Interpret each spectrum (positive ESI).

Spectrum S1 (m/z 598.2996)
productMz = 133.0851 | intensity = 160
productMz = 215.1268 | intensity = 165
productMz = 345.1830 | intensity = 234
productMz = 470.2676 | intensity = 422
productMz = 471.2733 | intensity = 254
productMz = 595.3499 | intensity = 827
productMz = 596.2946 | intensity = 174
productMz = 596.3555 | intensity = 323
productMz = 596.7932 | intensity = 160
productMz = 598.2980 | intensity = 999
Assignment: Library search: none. No formula scored well. RT = 3.9 min

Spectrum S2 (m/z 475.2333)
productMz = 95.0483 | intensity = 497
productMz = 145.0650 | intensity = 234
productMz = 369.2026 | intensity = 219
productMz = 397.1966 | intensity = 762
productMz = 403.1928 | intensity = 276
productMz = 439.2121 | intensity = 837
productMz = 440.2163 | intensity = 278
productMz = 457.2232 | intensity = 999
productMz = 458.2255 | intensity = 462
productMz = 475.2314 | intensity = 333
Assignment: Composition C26H35O8+; not identified further. This scan alone may not settle the call. RT = 4.0 min

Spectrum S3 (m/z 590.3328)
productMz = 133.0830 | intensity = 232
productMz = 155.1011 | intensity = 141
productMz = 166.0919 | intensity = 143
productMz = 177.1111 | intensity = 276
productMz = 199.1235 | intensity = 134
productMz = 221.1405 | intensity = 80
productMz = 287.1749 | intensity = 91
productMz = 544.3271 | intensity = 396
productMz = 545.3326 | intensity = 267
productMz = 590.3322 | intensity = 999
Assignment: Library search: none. No formula scored well. Mass differences fit CH2O2 to 544.3271. RT = 4.0 min

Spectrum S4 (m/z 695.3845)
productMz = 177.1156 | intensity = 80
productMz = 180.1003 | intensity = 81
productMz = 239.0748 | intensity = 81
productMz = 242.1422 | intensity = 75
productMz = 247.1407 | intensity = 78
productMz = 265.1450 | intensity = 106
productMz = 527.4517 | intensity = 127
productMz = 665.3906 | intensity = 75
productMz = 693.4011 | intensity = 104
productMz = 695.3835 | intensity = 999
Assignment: Ion formula probably C31H60NaO15+. Another ion of the same compound would help confirm this. RT = 4.0 min

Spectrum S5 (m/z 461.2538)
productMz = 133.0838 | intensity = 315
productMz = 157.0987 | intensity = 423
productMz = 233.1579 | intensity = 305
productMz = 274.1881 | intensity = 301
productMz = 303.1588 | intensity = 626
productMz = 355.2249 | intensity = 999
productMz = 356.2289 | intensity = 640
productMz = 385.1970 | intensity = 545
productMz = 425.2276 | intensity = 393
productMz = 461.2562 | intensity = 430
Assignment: Ion formula probably C26H37O7+. This scan alone may not settle the call. Some main peaks are unassigned, so the spectrum may be mixed. RT = 4.0 min

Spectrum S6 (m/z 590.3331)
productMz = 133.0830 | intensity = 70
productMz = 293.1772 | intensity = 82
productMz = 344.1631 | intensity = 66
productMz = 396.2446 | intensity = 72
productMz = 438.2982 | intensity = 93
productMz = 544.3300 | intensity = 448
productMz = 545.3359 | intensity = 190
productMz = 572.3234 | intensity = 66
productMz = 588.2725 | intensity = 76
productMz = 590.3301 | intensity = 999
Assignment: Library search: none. No formula scored well. Mass differences fit H2O to 572.3234. RT = 4.0 min

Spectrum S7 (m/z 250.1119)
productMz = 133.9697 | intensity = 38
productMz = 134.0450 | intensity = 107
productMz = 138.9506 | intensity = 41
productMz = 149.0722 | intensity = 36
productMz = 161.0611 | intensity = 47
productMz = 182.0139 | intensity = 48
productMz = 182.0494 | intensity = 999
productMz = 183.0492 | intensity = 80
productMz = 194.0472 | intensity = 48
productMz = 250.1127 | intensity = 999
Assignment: Likely formula C11H15N5S ([M+H]+, ion C11H16N5S+). This scan alone may not settle the call. RT = 4.1 min.
Structure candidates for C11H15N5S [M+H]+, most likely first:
  N-(3-methylbut-2-enyl)-2-methylsulfanyl-7H-purin-6-amine, CSc1nc(NCC=C(C)C)c2[nH]cnc2n1: 0.17
  other: 0.83
Peak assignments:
  250.1127 = C11H16N5S+ (precursor)
  182.0494 = C6H8N5S+ (C5H8 lost)
  134.0450 = C5H4N5+

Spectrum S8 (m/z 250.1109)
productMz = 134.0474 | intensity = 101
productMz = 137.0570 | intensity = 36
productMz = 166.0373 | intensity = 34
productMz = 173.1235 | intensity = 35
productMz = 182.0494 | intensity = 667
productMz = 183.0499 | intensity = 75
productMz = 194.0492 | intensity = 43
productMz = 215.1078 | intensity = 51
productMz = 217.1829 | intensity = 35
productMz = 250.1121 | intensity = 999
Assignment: Ion formula probably C11H16N5S+. This scan alone may not settle the call. RT = 4.1 min.
Structure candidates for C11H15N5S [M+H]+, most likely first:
  N-(3-methylbut-2-enyl)-2-methylsulfanyl-7H-purin-6-amine, CSc1nc(NCC=C(C)C)c2[nH]cnc2n1: 0.17
  other: 0.83
Peak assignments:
  250.1121 = C11H16N5S+ (precursor)
  194.0492 = C7H8N5S+ (C4H8 lost)
  182.0494 = C6H8N5S+ (C5H8 lost)

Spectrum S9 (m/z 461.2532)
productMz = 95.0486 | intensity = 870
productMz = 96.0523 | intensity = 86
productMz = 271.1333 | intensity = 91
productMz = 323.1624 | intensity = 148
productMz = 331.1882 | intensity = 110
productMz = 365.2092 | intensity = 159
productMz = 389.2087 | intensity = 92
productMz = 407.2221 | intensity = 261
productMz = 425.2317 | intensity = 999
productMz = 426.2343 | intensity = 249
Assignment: Composition C26H37O7+; not identified further. This scan alone may not settle the call. RT = 4.1 min.
Peak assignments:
  425.2317 = C26H33O5+ (2 H2O lost)
  407.2221 = C26H31O4+ (3 H2O lost)
  389.2087 = C26H29O3+ (H8O4 lost)
  365.2092 = C24H29O3+ (C2H8O4 lost)
  331.1882 = C20H27O4+
  271.1333 = C17H19O3+
  95.0486 = C6H7O+

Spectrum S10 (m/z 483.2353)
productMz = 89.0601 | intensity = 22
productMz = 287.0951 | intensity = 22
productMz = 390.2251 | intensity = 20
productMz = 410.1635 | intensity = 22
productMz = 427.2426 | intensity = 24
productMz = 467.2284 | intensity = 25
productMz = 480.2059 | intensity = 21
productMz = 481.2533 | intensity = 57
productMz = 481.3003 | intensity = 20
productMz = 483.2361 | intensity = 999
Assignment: Ion formula probably C26H36NaO7+. Another ion of the same compound would help confirm this. RT = 4.1 min

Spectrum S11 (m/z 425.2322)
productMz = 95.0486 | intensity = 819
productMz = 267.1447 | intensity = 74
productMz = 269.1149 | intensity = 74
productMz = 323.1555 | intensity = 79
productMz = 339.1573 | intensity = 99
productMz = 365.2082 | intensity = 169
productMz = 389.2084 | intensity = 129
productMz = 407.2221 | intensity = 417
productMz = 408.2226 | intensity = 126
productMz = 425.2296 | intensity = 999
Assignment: Ion formula probably C26H33O5+. RT = 4.2 min.
Peak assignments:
  425.2296 = C26H33O5+ (precursor)
  407.2221 = C26H31O4+ (H2O lost)
  389.2084 = C26H29O3+ (2 H2O lost)
  339.1573 = C21H23O4+ (C5H10O lost)
  95.0486 = C6H7O+

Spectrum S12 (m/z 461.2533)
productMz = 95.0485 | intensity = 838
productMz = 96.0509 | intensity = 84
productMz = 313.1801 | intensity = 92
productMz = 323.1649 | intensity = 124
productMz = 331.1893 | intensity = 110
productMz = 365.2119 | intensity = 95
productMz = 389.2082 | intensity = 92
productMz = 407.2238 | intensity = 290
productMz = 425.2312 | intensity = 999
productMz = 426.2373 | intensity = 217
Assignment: Composition C26H37O7+; not identified further. This scan alone may not settle the call. RT = 4.2 min.
Peak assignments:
  425.2312 = C26H33O5+ (2 H2O lost)
  389.2082 = C26H29O3+ (H8O4 lost)
  365.2119 = C24H29O3+ (C2H8O4 lost)
  331.1893 = C20H27O4+
  313.1801 = C20H25O3+
  95.0485 = C6H7O+

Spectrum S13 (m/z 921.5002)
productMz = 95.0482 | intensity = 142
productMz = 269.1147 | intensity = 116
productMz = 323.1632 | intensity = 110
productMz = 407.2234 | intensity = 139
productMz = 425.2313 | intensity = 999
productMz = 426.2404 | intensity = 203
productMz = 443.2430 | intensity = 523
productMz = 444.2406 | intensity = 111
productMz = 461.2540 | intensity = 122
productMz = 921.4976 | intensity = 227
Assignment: Ion formula probably C52H73O14+. This scan alone may not settle the call. RT = 4.2 min.
Peak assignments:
  921.4976 = C52H73O14+ (precursor)
  461.2540 = C26H37O7+
  443.2430 = C26H35O6+
  426.2404 = C26H34O5+•
  425.2313 = C26H33O5+
  323.1632 = C21H23O3+
  95.0482 = C6H7O+

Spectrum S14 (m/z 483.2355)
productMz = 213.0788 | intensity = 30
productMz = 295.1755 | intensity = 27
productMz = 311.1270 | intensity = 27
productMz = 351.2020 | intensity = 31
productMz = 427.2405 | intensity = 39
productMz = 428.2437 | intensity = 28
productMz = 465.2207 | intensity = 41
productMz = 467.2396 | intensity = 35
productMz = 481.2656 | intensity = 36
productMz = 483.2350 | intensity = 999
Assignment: Ion formula probably C26H36NaO7+. Another ion of the same compound would help confirm this. RT = 4.2 min

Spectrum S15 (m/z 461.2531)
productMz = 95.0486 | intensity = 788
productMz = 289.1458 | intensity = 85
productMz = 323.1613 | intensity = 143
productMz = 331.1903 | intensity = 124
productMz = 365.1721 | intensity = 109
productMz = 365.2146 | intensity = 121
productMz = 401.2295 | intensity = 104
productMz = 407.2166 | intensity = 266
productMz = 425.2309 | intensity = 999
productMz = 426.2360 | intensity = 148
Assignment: Composition C26H37O7+; not identified further. This scan alone may not settle the call. RT = 4.2 min.
Peak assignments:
  425.2309 = C26H33O5+ (2 H2O lost)
  401.2295 = C24H33O5+ (C2H4O2 lost)
  365.1721 = C23H25O4+ (C3H12O3 lost)
  331.1903 = C20H27O4+
  95.0486 = C6H7O+

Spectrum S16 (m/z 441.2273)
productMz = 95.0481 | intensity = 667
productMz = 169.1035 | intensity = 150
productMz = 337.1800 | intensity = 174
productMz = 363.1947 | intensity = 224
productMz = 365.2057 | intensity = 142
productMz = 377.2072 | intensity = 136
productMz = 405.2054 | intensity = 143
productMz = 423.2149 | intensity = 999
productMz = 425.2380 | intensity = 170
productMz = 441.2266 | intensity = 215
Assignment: Ion formula probably C26H33O6+. RT = 4.2 min.
Structure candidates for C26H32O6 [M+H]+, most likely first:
  CC1(C)OC(=O)C=CC2(C)C1C(O)C(=O)C1(C)C2CCC2(C)C(c3ccoc3)CC3OC321: 0.21
  CC1(C)OC(=O)C=CC2(C)C1CC(=O)C1(C)C3=CCC(C4=CC(=O)OC4O)C3(C)CCC12: 0.06
  CC1(C)OC2CC(=O)OCC23C1CC(=O)C1(C)C3CCC2(C)C(c3ccoc3)CC3OC321: 0.04
  other: 0.69
Peak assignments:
  441.2266 = C26H33O6+ (precursor)
  423.2149 = C26H31O5+ (H2O lost)
  405.2054 = C26H29O4+ (2 H2O lost)
  363.1947 = C24H27O3+ (C2H6O3 lost)
  337.1800 = C22H25O3+
  95.0481 = C6H7O+

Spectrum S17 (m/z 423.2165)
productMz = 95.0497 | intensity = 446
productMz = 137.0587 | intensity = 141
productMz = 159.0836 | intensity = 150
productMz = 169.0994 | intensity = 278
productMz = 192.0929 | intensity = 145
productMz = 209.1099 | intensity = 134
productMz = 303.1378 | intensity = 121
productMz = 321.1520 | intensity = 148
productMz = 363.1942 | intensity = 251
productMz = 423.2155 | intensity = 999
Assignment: Ion formula probably C26H31O5+. RT = 4.2 min

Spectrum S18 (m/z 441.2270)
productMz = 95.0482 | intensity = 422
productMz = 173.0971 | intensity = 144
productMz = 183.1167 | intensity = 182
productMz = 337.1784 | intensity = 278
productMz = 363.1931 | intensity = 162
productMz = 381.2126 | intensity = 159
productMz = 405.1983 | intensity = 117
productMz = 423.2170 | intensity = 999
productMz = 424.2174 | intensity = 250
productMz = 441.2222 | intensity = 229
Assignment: Ion formula probably C26H33O6+. RT = 4.2 min.
Structure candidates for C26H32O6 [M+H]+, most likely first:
  CC1(C)OC(=O)C=CC2(C)C1C(O)C(=O)C1(C)C2CCC2(C)C(c3ccoc3)CC3OC321: 0.24
  CC1(C)OC(=O)C=CC2(C)C1CC(=O)C1(C)C3=CCC(C4=CC(=O)OC4O)C3(C)CCC12: 0.10
  CC1(C)OC2CC(=O)OCC23C1CC(=O)C1(C)C3CCC2(C)C(c3ccoc3)CC3OC321: 0.05
  other: 0.61
Peak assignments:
  441.2222 = C26H33O6+ (precursor)
  423.2170 = C26H31O5+ (H2O lost)
  363.1931 = C24H27O3+ (C2H6O3 lost)
  337.1784 = C22H25O3+
  183.1167 = C14H15+
  95.0482 = C6H7O+

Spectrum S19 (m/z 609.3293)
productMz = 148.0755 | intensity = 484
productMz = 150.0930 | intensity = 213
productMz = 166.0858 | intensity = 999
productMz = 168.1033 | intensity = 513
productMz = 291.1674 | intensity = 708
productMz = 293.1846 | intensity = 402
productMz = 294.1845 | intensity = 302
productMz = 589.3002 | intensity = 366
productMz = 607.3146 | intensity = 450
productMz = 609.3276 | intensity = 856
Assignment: Likely formula C33H44N4O7 ([M+H]+, ion C33H45N4O7+). RT = 4.3 min.
Peak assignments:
  609.3276 = C33H45N4O7+ (precursor)
  294.1845 = C20H24NO+
  293.1846 = C16H25N2O3+
  166.0858 = C9H12NO2+
  148.0755 = C9H10NO+

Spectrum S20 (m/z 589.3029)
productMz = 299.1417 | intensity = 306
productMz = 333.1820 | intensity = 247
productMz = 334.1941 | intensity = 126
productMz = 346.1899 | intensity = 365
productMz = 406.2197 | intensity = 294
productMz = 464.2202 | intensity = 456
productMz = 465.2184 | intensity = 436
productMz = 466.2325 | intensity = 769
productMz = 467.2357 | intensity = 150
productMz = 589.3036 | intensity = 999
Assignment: Ion formula probably C33H41N4O6+. This scan alone may not settle the call. RT = 4.3 min.
Peak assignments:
  589.3036 = C33H41N4O6+ (precursor)
  466.2325 = C26H32N3O5+
  465.2184 = C30H29N2O3+
  464.2202 = C31H30NO3+
  346.1899 = C22H24N3O+
  333.1820 = C21H23N3O+•
  299.1417 = C22H19O+

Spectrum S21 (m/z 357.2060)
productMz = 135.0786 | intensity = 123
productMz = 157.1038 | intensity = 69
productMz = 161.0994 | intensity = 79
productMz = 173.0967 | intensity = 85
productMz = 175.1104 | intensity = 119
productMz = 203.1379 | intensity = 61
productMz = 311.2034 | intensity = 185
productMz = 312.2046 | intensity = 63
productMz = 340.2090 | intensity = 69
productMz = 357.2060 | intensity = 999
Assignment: Ion formula probably C22H29O4+. RT = 4.3 min

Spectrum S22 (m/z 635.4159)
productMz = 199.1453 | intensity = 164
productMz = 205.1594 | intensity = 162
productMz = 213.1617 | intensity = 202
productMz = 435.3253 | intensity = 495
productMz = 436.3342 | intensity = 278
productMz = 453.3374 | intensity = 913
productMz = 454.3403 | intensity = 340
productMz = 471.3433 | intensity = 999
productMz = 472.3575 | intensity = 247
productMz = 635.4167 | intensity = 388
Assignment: Composition C36H59O9+; not identified further. RT = 4.3 min

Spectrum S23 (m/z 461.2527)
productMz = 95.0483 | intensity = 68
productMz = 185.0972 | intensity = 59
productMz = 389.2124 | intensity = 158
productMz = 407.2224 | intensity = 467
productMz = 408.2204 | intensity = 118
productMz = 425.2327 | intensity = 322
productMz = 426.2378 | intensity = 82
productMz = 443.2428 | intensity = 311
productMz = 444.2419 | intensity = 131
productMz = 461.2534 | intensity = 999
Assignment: Composition C26H37O7+; not identified further. This scan alone may not settle the call. RT = 4.3 min.
Peak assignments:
  443.2428 = C26H35O6+ (H2O lost)
  425.2327 = C26H33O5+ (2 H2O lost)
  407.2224 = C26H31O4+ (3 H2O lost)
  95.0483 = C6H7O+

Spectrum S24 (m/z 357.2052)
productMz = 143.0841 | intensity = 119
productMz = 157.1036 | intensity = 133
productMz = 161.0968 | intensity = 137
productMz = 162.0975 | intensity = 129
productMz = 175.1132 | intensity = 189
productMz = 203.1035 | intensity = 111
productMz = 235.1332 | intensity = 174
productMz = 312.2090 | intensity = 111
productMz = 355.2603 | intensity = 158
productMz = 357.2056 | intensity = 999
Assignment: Ion formula probably C22H29O4+. RT = 4.3 min

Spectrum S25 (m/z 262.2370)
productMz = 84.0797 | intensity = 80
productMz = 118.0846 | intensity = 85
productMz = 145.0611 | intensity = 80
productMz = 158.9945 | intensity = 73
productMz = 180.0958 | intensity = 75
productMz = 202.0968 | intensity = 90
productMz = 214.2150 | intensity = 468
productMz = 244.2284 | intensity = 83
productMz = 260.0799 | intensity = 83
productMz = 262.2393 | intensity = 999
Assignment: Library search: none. Candidate ion formulas, none certain: C14H32NO3+ (score 0.22, explains 21%). RT = 4.3 min

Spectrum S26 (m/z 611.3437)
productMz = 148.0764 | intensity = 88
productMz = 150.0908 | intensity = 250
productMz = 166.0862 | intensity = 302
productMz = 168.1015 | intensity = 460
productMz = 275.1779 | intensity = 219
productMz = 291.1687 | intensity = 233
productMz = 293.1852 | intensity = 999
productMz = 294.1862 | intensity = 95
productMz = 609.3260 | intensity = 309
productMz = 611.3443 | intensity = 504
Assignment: Likely formula C33H46N4O7 ([M+H]+, ion C33H47N4O7+). RT = 4.3 min.
Peak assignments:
  611.3443 = C33H47N4O7+ (precursor)
  293.1852 = C16H25N2O3+
  291.1687 = C16H23N2O3+
  275.1779 = C21H23+
  168.1015 = C9H14NO2+
  166.0862 = C9H12NO2+
  150.0908 = C9H12NO+

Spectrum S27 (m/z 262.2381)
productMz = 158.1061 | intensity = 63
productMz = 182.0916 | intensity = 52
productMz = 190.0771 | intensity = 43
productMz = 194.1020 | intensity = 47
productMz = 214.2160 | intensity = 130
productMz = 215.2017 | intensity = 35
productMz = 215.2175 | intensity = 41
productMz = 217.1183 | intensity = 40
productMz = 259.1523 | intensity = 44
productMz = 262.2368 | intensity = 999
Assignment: Ion formula probably C14H32NO3+. This scan alone may not settle the call. RT = 4.3 min

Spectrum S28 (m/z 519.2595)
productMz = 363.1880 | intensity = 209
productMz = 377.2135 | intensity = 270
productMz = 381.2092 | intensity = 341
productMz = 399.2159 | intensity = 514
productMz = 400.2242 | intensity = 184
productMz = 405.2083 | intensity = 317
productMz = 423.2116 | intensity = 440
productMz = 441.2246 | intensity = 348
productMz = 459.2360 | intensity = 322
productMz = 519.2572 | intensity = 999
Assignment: Ion formula probably C28H39O9+. This scan alone may not settle the call. RT = 4.3 min

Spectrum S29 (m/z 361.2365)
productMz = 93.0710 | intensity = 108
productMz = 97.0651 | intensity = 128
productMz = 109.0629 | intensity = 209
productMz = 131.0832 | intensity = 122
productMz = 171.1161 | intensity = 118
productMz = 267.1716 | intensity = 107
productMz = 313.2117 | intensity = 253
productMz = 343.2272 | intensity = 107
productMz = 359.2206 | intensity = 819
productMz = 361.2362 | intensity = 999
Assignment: Likely formula C22H32O4 ([M+H]+, ion C22H33O4+). RT = 4.3 min

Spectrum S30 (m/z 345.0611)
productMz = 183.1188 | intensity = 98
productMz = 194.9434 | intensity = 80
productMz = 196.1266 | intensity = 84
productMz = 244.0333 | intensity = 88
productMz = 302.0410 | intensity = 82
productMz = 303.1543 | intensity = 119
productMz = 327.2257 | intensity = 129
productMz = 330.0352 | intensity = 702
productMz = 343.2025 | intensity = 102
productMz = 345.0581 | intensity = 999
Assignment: Ion formula probably C17H13O8+. This scan alone may not settle the call. RT = 4.3 min

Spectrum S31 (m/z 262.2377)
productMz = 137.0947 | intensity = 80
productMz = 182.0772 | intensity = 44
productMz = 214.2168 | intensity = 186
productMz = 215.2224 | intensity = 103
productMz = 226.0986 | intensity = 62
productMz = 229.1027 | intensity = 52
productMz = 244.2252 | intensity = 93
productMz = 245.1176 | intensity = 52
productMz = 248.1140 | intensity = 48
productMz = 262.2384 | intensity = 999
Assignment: Ion formula probably C14H32NO3+. RT = 4.3 min

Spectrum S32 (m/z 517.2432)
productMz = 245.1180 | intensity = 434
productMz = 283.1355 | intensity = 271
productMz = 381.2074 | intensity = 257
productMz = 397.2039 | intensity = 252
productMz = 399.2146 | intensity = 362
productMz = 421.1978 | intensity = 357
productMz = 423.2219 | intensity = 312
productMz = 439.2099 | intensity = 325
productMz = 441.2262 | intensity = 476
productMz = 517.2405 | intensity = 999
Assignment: Composition C28H37O9+; not identified further. This scan alone may not settle the call. RT = 4.3 min

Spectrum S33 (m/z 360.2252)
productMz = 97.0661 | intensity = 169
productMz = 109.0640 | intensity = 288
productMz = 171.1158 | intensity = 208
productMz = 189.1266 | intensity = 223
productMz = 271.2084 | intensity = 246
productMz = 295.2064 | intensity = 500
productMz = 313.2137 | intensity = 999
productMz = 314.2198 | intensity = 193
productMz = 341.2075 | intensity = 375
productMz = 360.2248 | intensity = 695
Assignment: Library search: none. No formula scored well. Fragments with one fitting formula: 171.1158 C13H15+. RT = 4.3 min

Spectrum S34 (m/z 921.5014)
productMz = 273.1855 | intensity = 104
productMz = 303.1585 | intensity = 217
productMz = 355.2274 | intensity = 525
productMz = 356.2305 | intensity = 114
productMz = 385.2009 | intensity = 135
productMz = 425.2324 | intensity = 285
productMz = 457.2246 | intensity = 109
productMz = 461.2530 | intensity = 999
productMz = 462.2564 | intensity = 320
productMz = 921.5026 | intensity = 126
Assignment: Ion formula probably C52H73O14+. RT = 4.4 min.
Peak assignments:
  921.5026 = C52H73O14+ (precursor)
  461.2530 = C26H37O7+
  457.2246 = C19H37O12+
  425.2324 = C26H33O5+
  385.2009 = C23H29O5+
  355.2274 = C23H31O3+
  303.1585 = C18H23O4+
  273.1855 = C18H25O2+

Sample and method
Source: Homo sapiens
Mass spectrometer: maXis
Study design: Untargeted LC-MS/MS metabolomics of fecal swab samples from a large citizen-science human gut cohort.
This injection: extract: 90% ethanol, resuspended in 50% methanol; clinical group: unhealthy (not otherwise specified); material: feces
Study: AmericanGut3K dataset
